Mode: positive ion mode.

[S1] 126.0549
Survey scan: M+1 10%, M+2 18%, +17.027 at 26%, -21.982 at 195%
126.055 999 (C6H8NO2+ (precursor))
110.024 181 (C5H4NO2+)
109.040 73
109.029 79 (C6H5O2+)
108.045 724 (C6H6NO+)
98.060 214 (C5H8NO+)
86.061 151
85.029 58 (C4H5O2+)
84.081 65
84.045 372 (C4H6NO+)
82.066 177 (C5H8N+)
81.045 87
81.034 103 (C5H5O+)
80.050 274 (C5H6N+)
71.050 85 (C4H7O+)
70.066 85 (C4H8N+)
56.050 81 (C3H6N+)
55.019 61 (C3H3O+)
Assignment: Ion C6H8NO2+, likely [M+H]+ of C6H7NO2; structure open. Estimated probability 0.89. Observed at 10.7 min. Energy setting: 30.
Ranked candidates for C6H7NO2 [M+H]+: 4-Aminocatechol, Nc1ccc(O)c(O)c1 0.13; 3-aminobenzene-1,2-diol, Nc1cccc(O)c1O 0.03; 4-aminobenzene-1,3-diol, Nc1ccc(O)cc1O 0.03; something else 0.81

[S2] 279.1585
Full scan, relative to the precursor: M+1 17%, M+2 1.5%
150.026 47
149.023 999 (C8H5O3+)
57.071 278 (C4H9+)
Assignment: Tentatively Dibutyl phthalate, CCCCOC(=O)c1ccccc1C(=O)OCCCC or a related isomer (C16H22O4, [M+H]+). Estimated probability 0.55. Observed at 10.7 min. Energy setting: 30.
Ranked candidates for C16H22O4 [M+H]+: Dibutyl phthalate, CCCCOC(=O)c1ccccc1C(=O)OCCCC 0.55; Diisobutyl phthalate, CC(C)COC(=O)c1ccccc1C(=O)OCC(C)C 0.11; something else 0.34

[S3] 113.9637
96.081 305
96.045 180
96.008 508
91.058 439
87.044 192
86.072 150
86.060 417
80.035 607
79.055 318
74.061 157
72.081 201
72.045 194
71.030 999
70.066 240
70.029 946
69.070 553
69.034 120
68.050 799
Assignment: No confident formula. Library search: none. The spectrum may be mixed. Observed at 10.8 min. Energy setting: 30.

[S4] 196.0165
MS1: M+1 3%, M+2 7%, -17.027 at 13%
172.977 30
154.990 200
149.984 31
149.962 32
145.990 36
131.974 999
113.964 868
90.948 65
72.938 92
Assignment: Reads as inorganic or metal-containing ion. Estimated probability 0.80. Observed at 10.8 min. Energy setting: 30.

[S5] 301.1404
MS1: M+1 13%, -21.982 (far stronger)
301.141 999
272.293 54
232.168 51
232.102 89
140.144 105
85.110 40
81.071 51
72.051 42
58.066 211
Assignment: Best ion formula, uncertain: C16H22NaO4+. This scan alone may not settle the call. Observed at 10.7 min. Energy setting: 30.

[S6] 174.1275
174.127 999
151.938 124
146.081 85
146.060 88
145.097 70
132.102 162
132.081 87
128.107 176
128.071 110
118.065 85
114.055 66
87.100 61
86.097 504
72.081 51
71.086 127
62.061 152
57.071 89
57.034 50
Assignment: Best ion formula, uncertain: C12H16N+. The spectrum may be mixed. Observed at 10.7 min. Energy setting: 30.

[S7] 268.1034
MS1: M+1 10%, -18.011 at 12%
136.062 999 (C5H6N5+)
Assignment: [M+H]+ of C10H13N5O4; probably Adenosine, Nc1ncnc2c1ncn2C1OC(CO)C(O)C1O or a near isomer. Likely class: Purine nucleosides. Estimated probability 0.78. Observed at 10.8 min. Energy setting: 30.
Ranked candidates for C10H13N5O4 [M+H]+: Adenosine, Nc1ncnc2c1ncn2C1OC(CO)C(O)C1O 0.39; something else 0.61

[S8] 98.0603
98.060 999 (C5H8NO+ (precursor))
81.070 265
81.034 38 (C5H5O+)
80.050 43 (C5H6N+)
79.055 129
71.061 35
71.050 55 (C4H7O+)
70.066 626 (C4H8N+)
70.029 62 (C3H4NO+)
69.045 48
69.034 73 (C4H5O+)
57.071 57
57.046 27
56.965 54
56.050 86 (C3H6N+)
55.055 124 (C4H7+)
55.019 66 (C3H3O+)
53.039 67 (C4H5+)
Assignment: Best ion formula, uncertain: C5H8NO+. Estimated probability 0.66. The spectrum may be mixed. Observed at 10.7 min. Energy setting: 30.

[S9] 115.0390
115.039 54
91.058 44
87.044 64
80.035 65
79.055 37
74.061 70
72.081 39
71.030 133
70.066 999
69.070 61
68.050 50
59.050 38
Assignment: Low-mass fragments fit 87.044 C4H7O2+. No confident formula. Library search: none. The spectrum may be mixed. Observed at 10.7 min. Energy setting: 30.

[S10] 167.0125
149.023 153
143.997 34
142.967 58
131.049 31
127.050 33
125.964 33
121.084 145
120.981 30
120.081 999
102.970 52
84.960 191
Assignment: No confident formula. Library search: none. The spectrum may be mixed. Observed at 10.7 min. Energy setting: 30.

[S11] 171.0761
148.977 151
148.018 47
131.053 34
130.050 999 (C5H8NO3+)
125.961 30
89.071 332 (C3H9N2O+)
84.045 622 (C4H6NO+)
83.086 44 (C6H11+)
72.045 152 (C3H6NO+)
Assignment: Tentatively Aceglutamide, CC(=O)NC(CCC(N)=O)C(=O)O (C7H12N2O4, [M+H-H2O]+). Estimated probability 0.55. The spectrum may be mixed. Observed at 10.7 min. Energy setting: 30.
Ranked candidates for C7H12N2O4 [M+H-H2O]+: Aceglutamide, CC(=O)NC(CCC(N)=O)C(=O)O 0.55; something else 0.45

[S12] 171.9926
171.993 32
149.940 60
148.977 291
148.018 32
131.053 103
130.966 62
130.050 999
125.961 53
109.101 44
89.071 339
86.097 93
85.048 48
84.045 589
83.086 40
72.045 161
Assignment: No confident formula. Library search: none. The spectrum may be mixed. Observed at 10.7 min. Energy setting: 30.

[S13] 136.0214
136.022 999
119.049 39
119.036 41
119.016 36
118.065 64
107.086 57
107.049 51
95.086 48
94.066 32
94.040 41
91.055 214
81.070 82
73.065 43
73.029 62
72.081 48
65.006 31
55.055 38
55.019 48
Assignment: Best ion formula, uncertain: C7H6NS+. The call may need more than this one scan. The spectrum may be mixed. Observed at 10.7 min. Energy setting: 30.

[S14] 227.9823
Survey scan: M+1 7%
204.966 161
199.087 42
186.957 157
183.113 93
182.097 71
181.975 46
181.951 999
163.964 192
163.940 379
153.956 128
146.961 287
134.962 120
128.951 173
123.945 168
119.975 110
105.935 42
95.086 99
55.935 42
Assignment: Reads as inorganic or metal-containing ion. Estimated probability 0.80. Observed at 10.8 min. Energy setting: 30.

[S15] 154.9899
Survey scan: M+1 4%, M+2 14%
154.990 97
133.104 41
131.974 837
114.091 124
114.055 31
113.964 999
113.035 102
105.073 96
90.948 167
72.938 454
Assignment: Reads as inorganic or metal-containing ion. Estimated probability 0.80. Observed at 10.7 min. Energy setting: 30.

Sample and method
Organism or sample type: Mus musculus
Acquired on: Thermo Q Exactive Orbitrap
Strain: C57BL/6
Method: positive mode
Material: kidney
Treatment: sham surgery
Time: day 21 after surgery
Data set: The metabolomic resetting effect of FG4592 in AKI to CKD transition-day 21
